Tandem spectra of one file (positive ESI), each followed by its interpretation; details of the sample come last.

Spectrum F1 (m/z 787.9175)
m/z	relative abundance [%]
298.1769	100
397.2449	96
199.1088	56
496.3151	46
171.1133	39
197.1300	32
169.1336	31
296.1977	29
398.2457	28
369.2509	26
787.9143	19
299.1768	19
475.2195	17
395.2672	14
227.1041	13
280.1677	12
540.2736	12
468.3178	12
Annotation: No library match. Formula: undetermined. Fragments with one fitting formula: 169.1336 C9H17N2O+. Retention 5.1 min.

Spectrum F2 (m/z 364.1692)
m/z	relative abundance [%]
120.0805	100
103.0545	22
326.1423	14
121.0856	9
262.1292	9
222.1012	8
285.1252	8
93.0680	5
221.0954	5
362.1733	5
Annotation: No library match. Formula: undetermined. Fragments with one fitting formula: 120.0805 C8H10N+, 103.0545 C8H7+. Commonly read as 120.0805 (phenylalanine immonium), though other structures fit. Retention 5.1 min.

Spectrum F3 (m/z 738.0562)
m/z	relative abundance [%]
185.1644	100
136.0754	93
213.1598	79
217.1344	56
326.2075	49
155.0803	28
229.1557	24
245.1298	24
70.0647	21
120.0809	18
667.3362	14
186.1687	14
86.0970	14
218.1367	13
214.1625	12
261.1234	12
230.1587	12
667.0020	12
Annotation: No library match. Formula: undetermined. Fragments with one fitting formula: 136.0754 C8H10NO+, 120.0809 C8H10N+, 86.0970 C5H12N+, 70.0647 C4H8N+. Commonly read as 136.0754 (tyrosine immonium), 120.0809 (phenylalanine immonium), 70.0647 (proline immonium), though other structures fit. Retention 5.1 min.

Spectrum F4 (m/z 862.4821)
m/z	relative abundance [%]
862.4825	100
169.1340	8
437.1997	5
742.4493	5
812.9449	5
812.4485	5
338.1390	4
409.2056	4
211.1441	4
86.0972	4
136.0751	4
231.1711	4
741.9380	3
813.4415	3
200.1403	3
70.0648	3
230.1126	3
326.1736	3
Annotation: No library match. Formula: undetermined. Fragments with one fitting formula: 169.1340 C9H17N2O+, 70.0648 C4H8N+. Commonly read as 70.0648 (proline immonium), though other structures fit. Retention 5.3 min.

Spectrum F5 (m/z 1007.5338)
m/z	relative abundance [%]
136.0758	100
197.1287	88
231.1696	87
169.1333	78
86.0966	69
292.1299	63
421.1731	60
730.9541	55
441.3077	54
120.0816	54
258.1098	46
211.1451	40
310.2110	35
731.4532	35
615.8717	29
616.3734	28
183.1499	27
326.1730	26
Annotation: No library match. Formula: undetermined. Fragments with one fitting formula: 169.1333 C9H17N2O+, 136.0758 C8H10NO+, 86.0966 C5H12N+. Commonly read as 136.0758 (tyrosine immonium), 86.0966 (leucine or isoleucine immonium), though other structures fit. Retention 5.3 min.

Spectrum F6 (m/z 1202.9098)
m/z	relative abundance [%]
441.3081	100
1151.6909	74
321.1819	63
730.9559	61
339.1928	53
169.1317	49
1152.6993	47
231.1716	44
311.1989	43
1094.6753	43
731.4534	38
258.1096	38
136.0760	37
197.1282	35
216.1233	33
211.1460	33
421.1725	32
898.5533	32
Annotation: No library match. Formula: undetermined. Fragments with one fitting formula: 136.0760 C8H10NO+. Commonly read as 136.0760 (tyrosine immonium), though other structures fit. Retention 5.3 min.

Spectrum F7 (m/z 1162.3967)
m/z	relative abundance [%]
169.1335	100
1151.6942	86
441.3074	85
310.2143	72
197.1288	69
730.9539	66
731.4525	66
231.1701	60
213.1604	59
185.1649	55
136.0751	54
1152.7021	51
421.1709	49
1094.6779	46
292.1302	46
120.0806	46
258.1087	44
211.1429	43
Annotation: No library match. Formula: undetermined. Fragments with one fitting formula: 169.1335 C9H17N2O+, 120.0806 C8H10N+. Commonly read as 120.0806 (phenylalanine immonium), though other structures fit. Retention 5.4 min.

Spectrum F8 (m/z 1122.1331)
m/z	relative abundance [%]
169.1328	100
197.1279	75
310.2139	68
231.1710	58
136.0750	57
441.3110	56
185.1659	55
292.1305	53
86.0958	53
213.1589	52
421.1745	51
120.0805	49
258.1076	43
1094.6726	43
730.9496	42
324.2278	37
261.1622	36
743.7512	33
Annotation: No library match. Formula: undetermined. Fragments with one fitting formula: 120.0805 C8H10N+, 86.0958 C5H12N+. Commonly read as 120.0805 (phenylalanine immonium), 86.0958 (leucine or isoleucine immonium), though other structures fit. Retention 5.4 min.

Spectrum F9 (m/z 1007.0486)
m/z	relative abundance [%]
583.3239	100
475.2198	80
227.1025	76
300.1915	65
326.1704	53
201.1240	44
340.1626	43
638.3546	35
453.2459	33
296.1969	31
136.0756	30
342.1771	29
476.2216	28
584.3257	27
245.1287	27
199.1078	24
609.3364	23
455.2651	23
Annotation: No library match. Formula: undetermined. Fragments with one fitting formula: 136.0756 C8H10NO+. Commonly read as 136.0756 (tyrosine immonium), though other structures fit. Retention 5.6 min.

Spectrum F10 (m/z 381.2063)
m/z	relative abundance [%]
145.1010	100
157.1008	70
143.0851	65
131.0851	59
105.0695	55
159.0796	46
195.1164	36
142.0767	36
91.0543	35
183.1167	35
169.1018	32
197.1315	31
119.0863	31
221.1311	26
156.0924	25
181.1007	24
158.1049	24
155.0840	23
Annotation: Tentative composition C24H29O4+. Confidence 0.82. Retention 7.0 min.
Structure candidates for C24H28O4 [M+H]+, most likely first: norbixin, CC(C=CC=C(C)C=CC(=O)O)=CC=CC=C(C)C=CC=C(C)C=CC(=O)O, p=19% | none of these, p=81%
Peaks: m/z 197.1315 C15H17+ | m/z 195.1164 C15H15+ | m/z 183.1167 C14H15+ | m/z 181.1007 C14H13+ | m/z 169.1018 C13H13+ | m/z 159.0796 C11H11O+ | m/z 157.1008 C12H13+ | m/z 156.0924 C12H12+• | m/z 145.1010 C11H13+ | m/z 143.0851 C11H11+ | m/z 142.0767 C11H10+• | m/z 131.0851 C10H11+ | m/z 119.0863 C9H11+ | m/z 105.0695 C8H9+ | m/z 91.0543 C7H7+

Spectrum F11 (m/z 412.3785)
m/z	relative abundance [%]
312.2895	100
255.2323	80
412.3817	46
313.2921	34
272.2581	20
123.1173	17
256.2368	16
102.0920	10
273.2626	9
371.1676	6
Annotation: Likely formula C25H49NO3 ([M+H]+, ion C25H50NO3+). Confidence 0.87. Retention 7.2 min.
Structure candidates for C25H49NO3 [M+H]+, most likely first: CCCCCCCCCCCCCC(=O)OCCN1C(C)(C)CC(O)CC1(C)C (in silico), p=18% | none of these, p=82%
Peaks: m/z 412.3817 precursor | m/z 312.2895 C19H38NO2+ | m/z 272.2581 C16H34NO2+ | m/z 255.2323 C16H31O2+ | m/z 123.1173 C9H15+ | m/z 102.0920 C5H12NO+

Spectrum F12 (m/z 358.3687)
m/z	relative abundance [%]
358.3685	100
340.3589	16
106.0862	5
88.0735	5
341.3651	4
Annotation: Composition C22H48NO2+; not identified further. This scan alone may not settle the call. Retention 7.8 min.

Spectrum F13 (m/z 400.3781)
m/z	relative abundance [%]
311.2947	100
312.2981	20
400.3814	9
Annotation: Tentative composition C24H50NO3+. Confidence 0.86. Retention 8.3 min.
Structure candidates for C24H50NO3 [M]+, most likely first: 2-hydroxyethyl-dimethyl-(2-octadecanoyloxyethyl)azanium, CCCCCCCCCCCCCCCCCC(=O)OCC[N+](C)(C)CCO, p=45% | none of these, p=55%
Peaks: m/z 400.3814 precursor | m/z 311.2947 C20H39O2+ (C4H11NO lost)

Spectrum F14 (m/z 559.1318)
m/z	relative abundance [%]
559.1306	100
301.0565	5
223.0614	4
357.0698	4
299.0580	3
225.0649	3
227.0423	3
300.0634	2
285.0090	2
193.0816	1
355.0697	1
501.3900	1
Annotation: Reads as siloxane background ion. This scan alone may not settle the call. Confidence 0.89. Retention 9.0 min.

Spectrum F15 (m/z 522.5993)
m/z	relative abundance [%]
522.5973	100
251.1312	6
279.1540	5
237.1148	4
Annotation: Tentative composition C36H76N+. This scan alone may not settle the call. Retention 9.2 min.

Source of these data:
Source given for the study: food metagenome
Acquired on: maXis
Study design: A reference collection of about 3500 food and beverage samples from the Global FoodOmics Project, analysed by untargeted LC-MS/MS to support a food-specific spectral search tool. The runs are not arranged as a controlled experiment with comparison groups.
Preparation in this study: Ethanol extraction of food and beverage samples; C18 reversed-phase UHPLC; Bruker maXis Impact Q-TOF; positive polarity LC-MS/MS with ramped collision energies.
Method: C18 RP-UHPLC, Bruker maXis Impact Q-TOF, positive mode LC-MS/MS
Extract: ethanol
Material: food and beverage
Title: Global Foodomics dataset 3500
